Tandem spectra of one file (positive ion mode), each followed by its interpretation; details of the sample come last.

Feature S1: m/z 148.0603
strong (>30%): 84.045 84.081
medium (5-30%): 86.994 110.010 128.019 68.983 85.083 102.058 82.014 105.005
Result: Likely formula C5H9NO4 ([M+H]+, ion C5H10NO4+). Likely class: Carboxylic acids and derivatives. This scan alone may not settle the call. Elutes at 14 s.
Ranked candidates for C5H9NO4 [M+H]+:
  30% glutamic acid, NC(CCC(=O)O)C(=O)O
  7% 4-Hydroxyglutamate semialdehyde, NC(CC(O)C=O)C(=O)O
  63% something else
Assigned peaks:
  84.045 C4H6NO+ loss of CH2O2 + H2O

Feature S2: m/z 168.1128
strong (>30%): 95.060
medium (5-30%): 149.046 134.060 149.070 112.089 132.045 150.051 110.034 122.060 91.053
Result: Likely formula C8H13N3O ([M+H]+, ion C8H14N3O+). Elutes at 23 s.
Assigned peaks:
  95.060 C5H7N2+ loss of C3H7NO
  122.060 C7H8NO+ loss of CH6N2

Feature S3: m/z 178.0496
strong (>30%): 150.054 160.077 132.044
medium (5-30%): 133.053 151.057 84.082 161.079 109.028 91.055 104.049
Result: Likely formula C9H7NO3 ([M+H]+, ion C9H8NO3+). This scan alone may not settle the call. Elutes at 36 s.
Assigned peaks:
  91.055 C7H7+ loss of C2HNO3
  104.049 C7H6N+ loss of C2H2O3
  109.028 C6H5O2+ loss of C3H3NO
  132.044 C8H6NO+ loss of CH2O2
  133.053 C8H7NO+•
  150.054 C8H8NO2+ loss of CO

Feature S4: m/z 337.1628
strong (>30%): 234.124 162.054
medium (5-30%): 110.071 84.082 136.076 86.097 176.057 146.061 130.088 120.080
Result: Tentative composition C14H21N6O4+. This ion alone may not settle the call. Elutes at 160 s.
Assigned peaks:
  86.097 C5H12N+
  110.071 C5H8N3+
  136.076 C8H10NO+
  162.054 C9H8NO2+ loss of C5H13N5O2
  176.057 C7H6N5O+ loss of C7H15NO3
  234.124 C12H16N3O2+ loss of C2H5N3O2

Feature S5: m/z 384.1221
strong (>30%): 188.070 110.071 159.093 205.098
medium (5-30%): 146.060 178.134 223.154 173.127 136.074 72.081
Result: Tentative composition C16H22N3O6S+. Elutes at 161 s.
Assigned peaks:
  72.081 C4H10N+
  110.071 C5H8N3+
  146.060 C9H8NO+
  159.093 C10H11N2+
  178.134 C10H16N3+
  188.070 C11H10NO2+ loss of C5H12N2O4S
  205.098 C11H13N2O2+ loss of C5H9NO4S

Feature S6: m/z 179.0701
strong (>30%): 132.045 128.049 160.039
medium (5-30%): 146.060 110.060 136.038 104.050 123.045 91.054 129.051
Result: The ion is C10H11O3+. This scan alone may not settle the call. Much of the strong signal is not assigned to this ion. Elutes at 167 s.

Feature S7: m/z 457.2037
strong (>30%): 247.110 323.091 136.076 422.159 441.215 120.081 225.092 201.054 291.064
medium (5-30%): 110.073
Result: Low-mass fragments fit 136.076 C8H10NO+, 120.081 C8H10N+. Elutes at 188 s.

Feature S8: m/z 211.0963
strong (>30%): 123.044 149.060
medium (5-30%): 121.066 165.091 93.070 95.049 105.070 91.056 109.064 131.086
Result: [M+H]+ of C11H14O4; best candidate, uncertain: O=C(O)CCCCc1cc(O)cc(O)c1. Elutes at 196 s.
Ranked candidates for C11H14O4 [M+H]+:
  55% O=C(O)CCCCc1cc(O)cc(O)c1
  6% 5-34DiHydroxyPhenylValeric acid, O=C(O)CCCCc1ccc(O)c(O)c1
  39% something else
Assigned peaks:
  93.070 C7H9+ loss of C4H6O4
  95.049 C6H7O+ loss of C5H8O3
  105.070 C8H9+ loss of C3H6O4
  123.044 C7H7O2+ loss of C4H8O2
  131.086 C10H11+ loss of CH4O4
  149.060 C9H9O2+ loss of C2H6O2
  165.091 C10H13O2+ loss of CH2O2

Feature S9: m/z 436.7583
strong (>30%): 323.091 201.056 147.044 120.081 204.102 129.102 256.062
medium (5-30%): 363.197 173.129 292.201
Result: Low-mass fragments fit 120.081 C8H10N+. Elutes at 207 s.

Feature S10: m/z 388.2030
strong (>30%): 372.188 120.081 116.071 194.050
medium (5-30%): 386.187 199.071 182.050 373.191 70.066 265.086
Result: Low-mass fragments fit 120.081 C8H10N+, 116.071 C5H10NO2+, 70.066 C4H8N+. Elutes at 211 s.

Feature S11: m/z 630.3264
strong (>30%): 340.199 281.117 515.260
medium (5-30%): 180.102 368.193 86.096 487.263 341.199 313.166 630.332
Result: Low-mass fragments fit 86.096 C5H12N+. Elutes at 221 s.

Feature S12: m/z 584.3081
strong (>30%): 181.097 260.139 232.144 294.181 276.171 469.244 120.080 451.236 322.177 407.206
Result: Tentative composition C30H42N5O7+. Elutes at 223 s.
Assigned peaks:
  120.080 C8H10N+
  181.097 C9H13N2O2+
  232.144 C13H18N3O+
  260.139 C14H18N3O2+
  276.171 C15H22N3O2+
  294.181 C15H24N3O3+
  322.177 C16H24N3O4+
  407.206 C22H31O7+ loss of C8H11N5
  469.244 C25H33N4O5+ loss of C5H9NO2

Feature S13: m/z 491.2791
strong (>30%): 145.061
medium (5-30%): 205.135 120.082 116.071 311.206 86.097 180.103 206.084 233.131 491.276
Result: Low-mass fragments fit 145.061 C5H9N2O3+, 116.071 C5H10NO2+, 86.097 C5H12N+. Elutes at 225 s.

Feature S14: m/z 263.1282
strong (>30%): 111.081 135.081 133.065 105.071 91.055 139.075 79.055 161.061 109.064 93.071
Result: Likely formula C15H18O4 ([M+H]+, ion C15H19O4+). Elutes at 232 s.
Assigned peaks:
  79.055 C6H7+ loss of C9H12O4
  91.055 C7H7+ loss of C8H12O4
  93.071 C7H9+ loss of C8H10O4
  105.071 C8H9+ loss of C7H10O4
  109.064 C7H9O+ loss of C8H10O3
  111.081 C7H11O+ loss of C8H8O3
  133.065 C9H9O+ loss of C6H10O3
  135.081 C9H11O+ loss of C6H8O3
  139.075 C8H11O2+ loss of C7H8O2

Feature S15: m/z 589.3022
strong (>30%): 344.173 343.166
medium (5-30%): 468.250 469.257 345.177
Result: [M+H]+ of C33H40N4O6; best candidate, uncertain: C=CC1=C(C)C(CC2=NC(=Cc3[nH]c(CC4NC(=O)C(C)=C4CC)c(C)c3CCC(=O)O)C(CCC(=O)O)=C2C)NC1=O. Likely class: Tetrapyrroles and derivatives. Elutes at 257 s.
Ranked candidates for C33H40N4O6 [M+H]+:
  55% C=CC1=C(C)C(CC2=NC(=Cc3[nH]c(CC4NC(=O)C(C)=C4CC)c(C)c3CCC(=O)O)C(CCC(=O)O)=C2C)NC1=O
  45% something else
Assigned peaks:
  343.166 C19H23N2O4+
  344.173 C19H24N2O4+•
  468.250 C26H34N3O5+ loss of C7H7NO

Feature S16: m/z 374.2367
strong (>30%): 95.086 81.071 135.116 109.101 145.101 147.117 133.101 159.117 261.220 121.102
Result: Low-mass fragments fit 159.117 C12H15+, 147.117 C11H15+, 145.101 C11H13+, 133.101 C10H13+, 121.102 C9H13+, 109.101 C8H13+, 95.086 C7H11+. Elutes at 262 s.

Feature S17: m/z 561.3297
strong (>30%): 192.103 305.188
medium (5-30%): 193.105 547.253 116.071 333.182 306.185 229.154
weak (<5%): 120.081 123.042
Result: Tentative composition C29H45N4O7+. Elutes at 273 s.
Assigned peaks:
  116.071 C5H10NO2+
  120.081 C8H10N+
  192.103 C11H14NO2+
  229.154 C11H21N2O3+
  305.188 C17H25N2O3+
  306.185 C21H24NO+
  333.182 C18H25N2O4+

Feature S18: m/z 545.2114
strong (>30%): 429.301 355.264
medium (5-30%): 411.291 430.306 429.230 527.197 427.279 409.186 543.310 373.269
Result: Unassigned. Elutes at 284 s.

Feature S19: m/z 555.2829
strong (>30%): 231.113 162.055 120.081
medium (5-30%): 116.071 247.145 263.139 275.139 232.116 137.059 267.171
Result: Likely formula C29H38N4O7 ([M+H]+, ion C29H39N4O7+). Elutes at 286 s.
Ranked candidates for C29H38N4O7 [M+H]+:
  14% CC(C)CC(N)C(=O)NC(C(=O)NC(Cc1ccccc1)C(=O)N1CCCC1C(=O)O)C(O)c1ccc(O)cc1 (in silico)
  3% CC(C)CC(NC(=O)C(N)C(O)c1ccc(O)cc1)C(=O)NC(Cc1ccccc1)C(=O)N1CCCC1C(=O)O (in silico)
  83% something else
Assigned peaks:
  116.071 C5H10NO2+
  120.081 C8H10N+
  137.059 C8H9O2+
  162.055 C9H8NO2+
  231.113 C13H15N2O2+
  247.145 C14H19N2O2+
  263.139 C14H19N2O3+
  267.171 C14H23N2O3+
  275.139 C15H19N2O3+

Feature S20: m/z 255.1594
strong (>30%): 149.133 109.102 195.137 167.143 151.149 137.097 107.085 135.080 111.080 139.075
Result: Likely formula C14H22O4 ([M+H]+, ion C14H23O4+). Elutes at 305 s.
Assigned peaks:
  107.085 C8H11+ loss of C6H12O4
  109.102 C8H13+ loss of C6H10O4
  111.080 C7H11O+ loss of C7H12O3
  135.080 C9H11O+ loss of C5H12O3
  139.075 C8H11O2+ loss of C6H12O2
  149.133 C11H17+ loss of C3H6O4
  167.143 C11H19O+ loss of C3H4O3
  195.137 C12H19O2+ loss of C2H4O2

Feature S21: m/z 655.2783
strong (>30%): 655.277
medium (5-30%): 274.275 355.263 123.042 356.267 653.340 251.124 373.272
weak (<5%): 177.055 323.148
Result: No annotation. Elutes at 318 s.

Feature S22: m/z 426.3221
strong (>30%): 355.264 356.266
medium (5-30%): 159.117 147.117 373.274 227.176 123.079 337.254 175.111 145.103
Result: Likely cholic acid, CC(CCC(=O)O)C1CCC2C3C(O)CC4CC(O)CCC4(C)C3CC(O)C12C or a close isomer (C24H40O5, [M+NH4]+). Likely class: Steroids and steroid derivatives. This scan alone may not settle the call. Elutes at 320 s.
Ranked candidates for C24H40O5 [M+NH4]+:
  23% cholic acid, CC(CCC(=O)O)C1CCC2C3C(O)CC4CC(O)CCC4(C)C3CC(O)C12C
  9% avicholic acid, CC(CCC(=O)O)C1C(O)CC2C3C(O)CC4CC(O)CCC4(C)C3CCC21C
  6% 1beta,3alpha,7alpha-Trihydroxy-5beta-cholan-24-oic Acid, CC(CCC(=O)O)C1CCC2C3C(O)CC4CC(O)CC(O)C4(C)C3CCC12C
  4% CC(CCC(=O)O)C1CC(O)C2C3CCC4CC(O)CCC4(C)C3C(O)CC12C
  4% CC(CCC(=O)O)C1CCC2C3C(O)CC4CC(O)CCC4(C)C3C(O)CC12C
  54% something else
Assigned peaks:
  147.117 C11H15+
  159.117 C12H15+
  337.254 C24H33O+ loss of H11NO4
  355.264 C24H35O2+ loss of H9NO3
  373.274 C24H37O3+ loss of 2 H2O + NH3

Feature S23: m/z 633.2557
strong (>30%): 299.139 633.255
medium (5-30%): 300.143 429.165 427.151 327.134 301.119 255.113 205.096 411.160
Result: Tentative composition C33H37N4O9+. Elutes at 321 s.
Assigned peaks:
  255.113 C15H15N2O2+
  299.139 C17H19N2O3+
  301.119 C16H17N2O4+
  327.134 C18H19N2O4+
  411.160 C27H23O4+
  427.151 C22H23N2O7+
  429.165 C22H25N2O7+
  633.255 C33H37N4O9+ (precursor)

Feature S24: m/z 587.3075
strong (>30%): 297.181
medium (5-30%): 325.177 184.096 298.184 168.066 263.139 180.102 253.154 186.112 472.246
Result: Low-mass fragments fit 168.066 C8H10NO3+. Elutes at 328 s.

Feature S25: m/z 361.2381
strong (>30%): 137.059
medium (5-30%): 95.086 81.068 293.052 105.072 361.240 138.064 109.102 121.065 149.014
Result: The ion is C22H33O4+. This scan alone may not settle the call. Elutes at 375 s.
Assigned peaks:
  95.086 C7H11+
  109.102 C8H13+
  121.065 C8H9O+
  137.059 C8H9O2+
  361.240 C22H33O4+ (precursor)

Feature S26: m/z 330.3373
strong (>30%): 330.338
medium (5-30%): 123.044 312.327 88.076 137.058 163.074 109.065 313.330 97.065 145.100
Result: Tentative composition C20H44NO2+. Elutes at 393 s.

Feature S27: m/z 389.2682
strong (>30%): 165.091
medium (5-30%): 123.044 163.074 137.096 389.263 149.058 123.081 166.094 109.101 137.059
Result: Tentative composition C24H37O4+. Elutes at 422 s.
Assigned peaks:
  109.101 C8H13+
  123.044 C7H7O2+
  123.081 C8H11O+
  137.096 C9H13O+
  165.091 C10H13O2+

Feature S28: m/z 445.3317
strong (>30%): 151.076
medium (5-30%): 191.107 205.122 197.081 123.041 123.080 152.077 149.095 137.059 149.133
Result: Likely formula C28H44O4 ([M+H]+, ion C28H45O4+). Likely class: Prenol lipids. Elutes at 432 s.
Assigned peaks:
  123.080 C8H11O+
  137.059 C8H9O2+
  149.133 C11H17+
  151.076 C9H11O2+
  191.107 C12H15O2+
  197.081 C10H13O4+
  205.122 C13H17O2+

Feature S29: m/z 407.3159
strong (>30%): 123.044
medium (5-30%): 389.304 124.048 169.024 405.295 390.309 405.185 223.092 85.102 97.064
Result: Likely formula C25H42O4 ([M+H]+, ion C25H43O4+). Elutes at 460 s.
Assigned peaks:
  85.102 C6H13+
  97.064 C6H9O+
  123.044 C7H7O2+
  389.304 C25H41O3+ loss of H2O

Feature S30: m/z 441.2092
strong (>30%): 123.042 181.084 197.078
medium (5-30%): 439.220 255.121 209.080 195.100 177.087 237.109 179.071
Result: Likely formula C20H34O9 ([M+Na]+, ion C20H34NaO9+). This scan alone may not settle the call. Elutes at 507 s.
Assigned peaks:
  123.042 C5H8NaO2+
  179.071 C10H11O3+
  181.084 C8H14NaO3+
  195.100 C9H16NaO3+
  197.078 C8H14NaO4+
  209.080 C9H14NaO4+
  237.109 C11H18NaO4+
  255.121 C11H20NaO5+ loss of C9H14O4

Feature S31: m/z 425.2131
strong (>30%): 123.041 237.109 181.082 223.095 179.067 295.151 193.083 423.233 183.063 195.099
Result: Likely formula C20H34O8 ([M+Na]+, ion C20H34NaO8+). This scan alone may not settle the call. Elutes at 644 s.
Assigned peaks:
  123.041 C5H8NaO2+
  179.067 C8H12NaO3+
  183.063 C7H12NaO4+
  193.083 C9H14NaO3+
  195.099 C9H16NaO3+
  223.095 C10H16NaO4+
  295.151 C14H24NaO5+ loss of C6H10O3

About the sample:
Species: Mus musculus
Mass spectrometer: maXis
Preparation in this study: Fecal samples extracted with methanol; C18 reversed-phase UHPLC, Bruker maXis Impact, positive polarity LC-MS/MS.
Extract: methanol
Method: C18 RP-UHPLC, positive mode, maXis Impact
Material: feces
Dataset: SEED Mouse Fecal
Keywords: mouse, fecal, SEED
